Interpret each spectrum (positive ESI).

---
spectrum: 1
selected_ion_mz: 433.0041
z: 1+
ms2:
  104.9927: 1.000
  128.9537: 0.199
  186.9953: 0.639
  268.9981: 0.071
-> Likely salt cluster ion: C10H15O10Na6+. Confidence 0.87. RT 0.4 min.

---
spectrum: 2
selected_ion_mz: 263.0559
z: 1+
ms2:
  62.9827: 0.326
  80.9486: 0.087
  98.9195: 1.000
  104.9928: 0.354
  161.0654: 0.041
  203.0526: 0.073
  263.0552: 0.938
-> Likely inorganic or metal-containing ion. Confidence 0.80. RT 0.4 min.

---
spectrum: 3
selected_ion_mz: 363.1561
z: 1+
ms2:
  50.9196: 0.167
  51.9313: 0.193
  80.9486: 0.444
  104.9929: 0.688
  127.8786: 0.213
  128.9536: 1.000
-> Best ion formula, uncertain: C21H24NaO4+. Another ion of the same compound would help confirm this. Much of the strong signal is not assigned to this ion. The spectrum may be mixed. RT 0.4 min.

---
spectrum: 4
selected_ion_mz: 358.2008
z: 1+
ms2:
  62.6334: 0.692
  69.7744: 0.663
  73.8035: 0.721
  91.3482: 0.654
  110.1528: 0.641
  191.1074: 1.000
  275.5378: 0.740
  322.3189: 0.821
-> Composition C21H28NO4+; not identified further. This scan alone may not settle the call. Much of the strong signal is not assigned to this ion. The spectrum may be mixed. RT 0.4 min.

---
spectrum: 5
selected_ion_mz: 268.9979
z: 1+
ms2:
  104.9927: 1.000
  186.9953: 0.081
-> Likely salt cluster ion: C6H9O6Na4+. Confidence 0.97. RT 0.5 min.

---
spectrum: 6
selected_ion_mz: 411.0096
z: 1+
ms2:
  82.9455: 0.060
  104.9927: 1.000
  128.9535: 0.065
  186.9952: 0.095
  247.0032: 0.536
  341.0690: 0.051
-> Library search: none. Tentative formulas, best first: C10H13N4O10P2+, score 0.52. The first would be C10H12N4O10P2 as [M+H]+. RT 0.5 min.

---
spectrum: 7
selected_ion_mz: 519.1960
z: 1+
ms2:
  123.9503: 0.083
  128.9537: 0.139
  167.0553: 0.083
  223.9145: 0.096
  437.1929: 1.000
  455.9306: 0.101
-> Likely siloxane background ion. This scan alone may not settle the call. Confidence 0.93. RT 0.5 min.

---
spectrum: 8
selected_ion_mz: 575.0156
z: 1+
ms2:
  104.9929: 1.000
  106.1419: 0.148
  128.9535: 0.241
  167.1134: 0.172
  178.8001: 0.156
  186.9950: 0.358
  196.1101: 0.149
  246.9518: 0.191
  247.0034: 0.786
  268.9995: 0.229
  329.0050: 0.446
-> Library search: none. Tentative formulas, best first: C12H21N2O20P2+, score 0.10. The spectrum may be mixed. RT 0.5 min.

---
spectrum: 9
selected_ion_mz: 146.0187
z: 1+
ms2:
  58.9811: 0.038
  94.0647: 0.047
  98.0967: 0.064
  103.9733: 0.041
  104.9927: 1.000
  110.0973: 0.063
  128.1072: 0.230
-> Likely salt cluster ion: C4H6NO2Na2+. Confidence 0.97. RT 0.5 min.

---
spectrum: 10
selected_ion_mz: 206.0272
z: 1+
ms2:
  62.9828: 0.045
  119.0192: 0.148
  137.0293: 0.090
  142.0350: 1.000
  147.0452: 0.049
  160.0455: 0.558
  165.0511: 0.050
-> Likely magnesium adduct ion: MgC5H10O7+. Confidence 0.63. RT 0.5 min.

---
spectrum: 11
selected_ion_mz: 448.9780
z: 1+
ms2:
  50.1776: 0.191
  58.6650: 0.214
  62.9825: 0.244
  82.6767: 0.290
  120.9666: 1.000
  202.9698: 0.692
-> Likely inorganic or metal-containing ion. Confidence 0.80. RT 0.5 min.

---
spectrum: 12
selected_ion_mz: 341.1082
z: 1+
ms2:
  53.7215: 0.076
  67.1364: 0.093
  70.6235: 0.084
  75.8683: 0.084
  175.4823: 0.096
  299.0613: 1.000  # C9H15O11+
  316.2273: 0.097
-> Best ion formula, uncertain: C12H21O11+. This scan alone may not settle the call. Confidence 0.71. RT 0.5 min.

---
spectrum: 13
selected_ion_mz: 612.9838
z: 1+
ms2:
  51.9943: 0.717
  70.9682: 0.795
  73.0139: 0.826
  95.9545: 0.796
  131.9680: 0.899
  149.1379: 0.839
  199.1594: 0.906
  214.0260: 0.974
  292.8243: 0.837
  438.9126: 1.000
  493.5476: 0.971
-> Likely inorganic or metal-containing ion. This scan alone may not settle the call. Confidence 0.78. RT 0.5 min.

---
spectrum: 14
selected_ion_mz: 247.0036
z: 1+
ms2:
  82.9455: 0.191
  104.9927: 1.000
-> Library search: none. Tentative formulas, best first: C5H12O7PS+, score 0.09. RT 0.5 min.

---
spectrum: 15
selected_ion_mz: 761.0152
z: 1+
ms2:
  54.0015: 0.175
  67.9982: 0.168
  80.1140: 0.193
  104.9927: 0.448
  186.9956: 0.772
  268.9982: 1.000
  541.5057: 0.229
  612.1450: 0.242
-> Likely salt cluster ion: C18H27O18Na10+. Confidence 0.85. RT 0.6 min.

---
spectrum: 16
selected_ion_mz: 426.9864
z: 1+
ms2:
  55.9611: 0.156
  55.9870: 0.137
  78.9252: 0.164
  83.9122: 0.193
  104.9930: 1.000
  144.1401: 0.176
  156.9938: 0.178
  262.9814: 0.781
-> Likely inorganic or metal-containing ion. This scan alone may not settle the call. Confidence 0.78. RT 0.6 min.

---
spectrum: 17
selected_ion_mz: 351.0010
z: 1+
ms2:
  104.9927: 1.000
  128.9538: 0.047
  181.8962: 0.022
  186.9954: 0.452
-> Likely salt cluster ion: C8H12O8Na5+. Confidence 0.97. RT 0.6 min.

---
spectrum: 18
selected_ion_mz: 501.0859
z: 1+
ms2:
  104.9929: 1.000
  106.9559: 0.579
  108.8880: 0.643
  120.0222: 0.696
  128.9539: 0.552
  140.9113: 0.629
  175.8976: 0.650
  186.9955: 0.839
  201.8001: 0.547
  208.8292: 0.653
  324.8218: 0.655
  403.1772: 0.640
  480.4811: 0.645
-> Best ion formula, uncertain: C23H21F3KN2O3S+. Another ion of the same compound would help confirm this. Much of the strong signal is not assigned to this ion. RT 0.6 min.

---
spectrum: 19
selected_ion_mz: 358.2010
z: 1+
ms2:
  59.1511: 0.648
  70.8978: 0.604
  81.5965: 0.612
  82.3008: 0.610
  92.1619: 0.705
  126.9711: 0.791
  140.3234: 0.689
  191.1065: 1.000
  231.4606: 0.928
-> Composition C21H28NO4+; not identified further. This scan alone may not settle the call. Much of the strong signal is not assigned to this ion. RT 0.6 min.

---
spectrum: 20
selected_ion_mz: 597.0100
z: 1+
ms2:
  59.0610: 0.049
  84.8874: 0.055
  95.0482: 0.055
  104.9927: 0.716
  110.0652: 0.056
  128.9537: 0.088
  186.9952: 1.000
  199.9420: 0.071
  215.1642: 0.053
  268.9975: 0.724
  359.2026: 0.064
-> Likely salt cluster ion: C14H21O14Na8+. Confidence 0.94. RT 0.6 min.

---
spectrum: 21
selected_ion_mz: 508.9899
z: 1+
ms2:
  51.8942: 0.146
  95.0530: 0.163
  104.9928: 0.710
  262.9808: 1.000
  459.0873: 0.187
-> Likely inorganic or metal-containing ion. This scan alone may not settle the call. Confidence 0.78. RT 0.6 min.

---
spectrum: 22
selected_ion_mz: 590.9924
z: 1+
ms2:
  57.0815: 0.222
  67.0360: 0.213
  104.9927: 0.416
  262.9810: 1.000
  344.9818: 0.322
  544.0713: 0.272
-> Likely inorganic or metal-containing ion. This scan alone may not settle the call. Confidence 0.78. RT 0.6 min.

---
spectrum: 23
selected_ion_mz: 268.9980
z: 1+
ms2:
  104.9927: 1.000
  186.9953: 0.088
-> Likely salt cluster ion: C6H9O6Na4+. Confidence 0.97. RT 0.6 min.

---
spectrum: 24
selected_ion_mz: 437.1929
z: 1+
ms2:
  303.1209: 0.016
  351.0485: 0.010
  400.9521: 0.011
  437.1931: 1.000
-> Composition C24H30NaO6+; not identified further. This scan alone may not settle the call. RT 0.6 min.

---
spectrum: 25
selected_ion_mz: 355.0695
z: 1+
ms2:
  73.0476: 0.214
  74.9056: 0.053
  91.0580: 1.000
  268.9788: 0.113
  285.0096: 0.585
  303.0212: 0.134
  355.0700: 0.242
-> Likely siloxane background ion. Confidence 0.95. RT 0.6 min.

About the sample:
Organism: Homo sapiens
Mass spectrometer: Thermo Scientific Q Exactive Orbitrap
Material: cerebrospinal fluid
Method: lipidomics positive mode
Clinical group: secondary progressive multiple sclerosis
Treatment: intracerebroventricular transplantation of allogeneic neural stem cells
Time: run-in end (before transplantation)
Run details: time group: REND
Title: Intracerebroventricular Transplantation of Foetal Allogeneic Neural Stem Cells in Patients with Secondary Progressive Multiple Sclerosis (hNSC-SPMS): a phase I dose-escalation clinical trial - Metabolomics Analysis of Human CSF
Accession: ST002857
